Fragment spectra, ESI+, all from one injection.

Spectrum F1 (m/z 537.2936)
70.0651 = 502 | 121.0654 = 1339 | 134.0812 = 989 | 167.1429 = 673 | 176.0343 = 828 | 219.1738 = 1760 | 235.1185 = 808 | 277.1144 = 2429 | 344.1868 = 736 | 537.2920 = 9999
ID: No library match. Formula: undetermined. Fragments with one fitting formula: 167.1429 C11H19O+, 134.0812 C5H12NO3+, 121.0654 C8H9O+, 70.0651 C4H8N+. Commonly read as 70.0651 (proline immonium), though other structures fit. Elutes at 468 s.

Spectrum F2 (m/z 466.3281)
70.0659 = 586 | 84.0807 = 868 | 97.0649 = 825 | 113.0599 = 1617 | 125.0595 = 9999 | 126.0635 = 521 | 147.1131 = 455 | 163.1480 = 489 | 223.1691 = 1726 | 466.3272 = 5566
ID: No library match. Formula candidates: C25H44N3O5+, score 0.78. The first would be C25H43N3O5 as [M+H]+. Assuming C25H44N3O5+: assigned ions: 223.1691 C14H23O2+, 163.1480 C12H19+, 147.1131 C6H15N2O2+, 125.0595 C7H9O2+, 113.0599 C6H9O2+, 97.0649 C6H9O+, 84.0807 C5H10N+, 70.0659 C4H8N+. Elutes at 483 s.

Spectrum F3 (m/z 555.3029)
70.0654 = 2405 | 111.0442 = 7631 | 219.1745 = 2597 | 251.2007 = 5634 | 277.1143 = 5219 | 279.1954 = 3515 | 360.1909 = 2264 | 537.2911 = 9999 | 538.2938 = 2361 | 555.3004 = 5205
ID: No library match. Formula candidates: C26H43N4O9+, score 0.67. The first would be C26H42N4O9 as [M+H]+. Assuming C26H43N4O9+: peaks explained: 537.2911 C26H41N4O8+, 360.1909 C19H26N3O4+, 279.1954 C17H27O3+, 277.1143 C9H17N4O6+, 251.2007 C16H27O2+, 219.1745 C15H23O+, 111.0442 C6H7O2+, 70.0654 C4H8N+. Losses from the precursor: H2O to 537.2911. Elutes at 490 s.

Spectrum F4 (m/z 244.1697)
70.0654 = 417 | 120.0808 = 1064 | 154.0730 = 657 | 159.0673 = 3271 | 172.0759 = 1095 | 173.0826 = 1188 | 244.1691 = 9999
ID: [M+H]+ of C16H21NO; probably HHQ, CCCCCCCc1cc(=O)c2ccccc2[nH]1 or a near isomer. Class: Quinolines and derivatives. Elutes at 493 s.
Candidates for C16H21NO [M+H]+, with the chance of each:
  HHQ, CCCCCCCc1cc(=O)c2ccccc2[nH]1 0.41
  2-(5-methylhexyl)-1H-quinolin-4-one, CC(C)CCCCc1cc(=O)c2ccccc2[nH]1 0.05
  other 0.54
Peak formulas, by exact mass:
  244.1691 precursor
  173.0826 C11H11NO+•
  172.0759 C11H10NO+ (loss of C5H12)
  159.0673 C10H9NO+•
  120.0808 C8H10N+
  70.0654 C4H8N+

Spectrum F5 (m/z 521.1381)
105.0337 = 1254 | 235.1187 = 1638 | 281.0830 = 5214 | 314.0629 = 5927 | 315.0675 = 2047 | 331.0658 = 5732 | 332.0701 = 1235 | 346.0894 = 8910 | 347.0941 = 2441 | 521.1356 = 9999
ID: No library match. Formula candidates: C21H26N2NaO12+, score 0.15. Elutes at 512 s.

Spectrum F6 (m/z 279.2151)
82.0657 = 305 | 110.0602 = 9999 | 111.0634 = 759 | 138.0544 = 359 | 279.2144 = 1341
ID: Best ion formula, uncertain: C17H28NO2+. What was isolated is the M+1 isotope of that ion. Elutes at 558 s.

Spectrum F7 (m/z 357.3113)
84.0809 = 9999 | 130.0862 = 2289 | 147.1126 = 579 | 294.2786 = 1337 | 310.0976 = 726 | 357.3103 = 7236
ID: Ion C20H41N2O3+, likely [M+H]+ of C20H40N2O3; structure open. Class: Carboxylic acids and derivatives. Elutes at 588 s.
Candidates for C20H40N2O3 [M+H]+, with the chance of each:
  N6-myristoyl lysine, CCCCCCCCCCCCCC(=O)NCCCCC(N)C(=O)O 0.13
  Lys-C14:0, CCCCCCCCCCCCCC(=O)NC(CCCCN)C(=O)O 0.13
  other 0.74
Peak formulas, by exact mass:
  357.3103 precursor
  294.2786 C19H36NO+ (loss of CH5NO2)
  147.1126 C6H15N2O2+
  130.0862 C6H12NO2+
  84.0809 C5H10N+

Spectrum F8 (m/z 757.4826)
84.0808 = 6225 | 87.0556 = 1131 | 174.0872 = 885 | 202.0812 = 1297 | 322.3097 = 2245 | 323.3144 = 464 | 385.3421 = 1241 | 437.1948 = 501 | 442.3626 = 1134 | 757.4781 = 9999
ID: Ion C35H65N8O10+, likely [M+H]+ of C35H64N8O10; structure open. Elutes at 617 s.
Peak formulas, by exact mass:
  757.4781 precursor
  385.3421 C22H45N2O3+
  322.3097 C21H40NO+
  174.0872 C6H12N3O3+
  87.0556 C3H7N2O+
  84.0808 C5H10N+

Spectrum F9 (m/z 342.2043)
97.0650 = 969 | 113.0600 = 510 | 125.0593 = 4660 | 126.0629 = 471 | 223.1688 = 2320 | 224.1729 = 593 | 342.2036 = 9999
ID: Ion C19H29NNaO3+, likely [M+Na]+ of C19H29NO3; structure open. Elutes at 652 s.
Candidates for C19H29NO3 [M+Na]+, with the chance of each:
  Phe-C10:0, CCCCCCCCCC(=O)NC(Cc1ccccc1)C(=O)O 0.30
  other 0.70
Peak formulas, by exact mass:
  342.2036 precursor
  223.1688 C14H23O2+
  125.0593 C7H9O2+
  113.0600 C6H9O2+
  97.0650 C6H9O+

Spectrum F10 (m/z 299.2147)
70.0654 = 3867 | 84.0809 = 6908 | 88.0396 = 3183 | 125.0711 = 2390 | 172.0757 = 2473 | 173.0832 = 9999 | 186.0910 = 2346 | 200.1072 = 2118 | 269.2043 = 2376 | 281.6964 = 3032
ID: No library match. Formula: undetermined. Losses from the precursor: CH2O to 269.2043. Fragments with one fitting formula: 125.0711 C6H9N2O+, 88.0396 C3H6NO2+, 84.0809 C5H10N+, 70.0654 C4H8N+. Commonly read as 84.0809 (lysine or pipecolate immonium), 70.0654 (proline immonium), though other structures fit. Elutes at 658 s.

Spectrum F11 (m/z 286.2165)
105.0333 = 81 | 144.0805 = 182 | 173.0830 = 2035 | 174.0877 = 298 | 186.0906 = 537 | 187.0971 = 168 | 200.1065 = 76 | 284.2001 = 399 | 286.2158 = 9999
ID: Likely HMNQ, CCCCCCCCCc1[nH]c2ccccc2c(=O)c1C (C19H27NO, [M+H]+). Class: Quinolines and derivatives. Elutes at 659 s.
Candidates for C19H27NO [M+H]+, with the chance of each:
  HMNQ, CCCCCCCCCc1[nH]c2ccccc2c(=O)c1C 0.81
  other 0.19
Peak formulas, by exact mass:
  286.2158 precursor
  186.0906 C12H12NO+ (piece *CCc1[nH]c2ccccc2c(=O)c1C)
  173.0830 C11H11NO+•
  144.0805 C10H10N+

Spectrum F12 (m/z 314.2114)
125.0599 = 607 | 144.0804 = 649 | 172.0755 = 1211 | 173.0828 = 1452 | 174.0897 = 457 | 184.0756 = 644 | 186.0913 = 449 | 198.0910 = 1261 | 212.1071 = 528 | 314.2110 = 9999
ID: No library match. Formula: undetermined. Fragments with one fitting formula: 144.0804 C10H10N+, 125.0599 C7H9O2+. Elutes at 667 s.

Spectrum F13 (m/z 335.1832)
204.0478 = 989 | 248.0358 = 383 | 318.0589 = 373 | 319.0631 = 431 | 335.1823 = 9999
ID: Best ion formula, uncertain: C17H28NaO5+. This ion alone may not settle the call. Elutes at 669 s.

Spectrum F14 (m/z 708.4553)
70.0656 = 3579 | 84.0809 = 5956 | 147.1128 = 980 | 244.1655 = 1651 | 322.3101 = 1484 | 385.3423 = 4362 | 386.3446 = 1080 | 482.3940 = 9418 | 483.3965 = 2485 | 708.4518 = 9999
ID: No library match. Formula: undetermined. Fragments with one fitting formula: 147.1128 C6H15N2O2+, 84.0809 C5H10N+, 70.0656 C4H8N+. Commonly read as 84.0809 (lysine or pipecolate immonium), 70.0656 (proline immonium), though other structures fit. Elutes at 690 s.

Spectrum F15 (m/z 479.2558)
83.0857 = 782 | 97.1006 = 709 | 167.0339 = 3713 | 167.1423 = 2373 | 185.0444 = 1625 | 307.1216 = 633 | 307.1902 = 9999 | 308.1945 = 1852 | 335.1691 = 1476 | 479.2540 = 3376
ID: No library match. Formula: undetermined. Fragments with one fitting formula: 97.1006 C7H13+, 83.0857 C6H11+. Elutes at 691 s.

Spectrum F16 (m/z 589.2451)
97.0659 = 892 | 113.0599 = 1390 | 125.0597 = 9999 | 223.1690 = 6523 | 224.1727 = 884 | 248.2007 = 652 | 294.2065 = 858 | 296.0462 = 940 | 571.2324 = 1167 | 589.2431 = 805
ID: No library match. Formula candidates: C22H41N2O16+, score 0.69; C35H33N4O5+, score 0.09. The first would be C22H40N2O16 as [M+H]+. Assuming C22H41N2O16+: peaks explained: 571.2324 C22H39N2O15+, 296.0462 C5H14NO13+, 294.2065 C17H28NO3+, 248.2007 C16H26NO+, 223.1690 C14H23O2+, 125.0597 C7H9O2+, 113.0599 C6H9O2+. Elutes at 699 s.

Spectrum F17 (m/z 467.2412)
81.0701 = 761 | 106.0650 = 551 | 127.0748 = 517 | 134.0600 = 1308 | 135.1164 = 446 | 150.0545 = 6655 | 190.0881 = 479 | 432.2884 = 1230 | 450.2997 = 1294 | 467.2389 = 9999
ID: Best ion formula, uncertain: C26H36NaO6+. This ion alone may not settle the call. Much of the strong signal is not assigned to this ion. Elutes at 765 s.

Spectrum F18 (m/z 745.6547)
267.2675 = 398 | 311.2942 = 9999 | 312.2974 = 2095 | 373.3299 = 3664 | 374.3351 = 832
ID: Best ion formula, uncertain: C44H89O8+. This ion alone may not settle the call. Elutes at 1019 s.
Peak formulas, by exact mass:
  373.3299 C22H45O4+
  311.2942 C20H39O2+

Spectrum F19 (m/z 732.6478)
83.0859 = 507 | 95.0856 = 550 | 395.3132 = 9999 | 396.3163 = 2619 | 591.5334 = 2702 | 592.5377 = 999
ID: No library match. Formula: undetermined. Fragments with one fitting formula: 95.0856 C7H11+, 83.0859 C6H11+. Elutes at 1026 s.

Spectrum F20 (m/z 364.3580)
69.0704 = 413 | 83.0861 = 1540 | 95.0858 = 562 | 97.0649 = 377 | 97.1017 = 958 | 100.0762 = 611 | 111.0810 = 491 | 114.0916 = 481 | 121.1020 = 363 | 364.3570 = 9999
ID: Ion C24H46NO+, likely [M+H]+ of C24H45NO; structure open. Elutes at 1033 s.
Peak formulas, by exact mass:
  364.3570 precursor
  121.1020 C9H13+
  114.0916 C6H12NO+
  111.0810 C7H11O+
  100.0762 C5H10NO+
  97.1017 C7H13+
  97.0649 C6H9O+
  95.0858 C7H11+
  83.0861 C6H11+
  69.0704 C5H9+

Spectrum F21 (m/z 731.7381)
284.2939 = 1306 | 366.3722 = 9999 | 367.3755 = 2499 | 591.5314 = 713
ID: Best ion formula, uncertain: C48H95N2O2+. Elutes at 1099 s.
Peak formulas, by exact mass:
  366.3722 C24H48NO+
  284.2939 C18H38NO+

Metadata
Species: Burkholderia
Mass spectrometer: impact
This injection: medium: LB; strain: Burkholderia multivorans CF-1; extract: solid-phase extraction; time: 48 h
Project: Burkholderia trimethoprim LB
Accession: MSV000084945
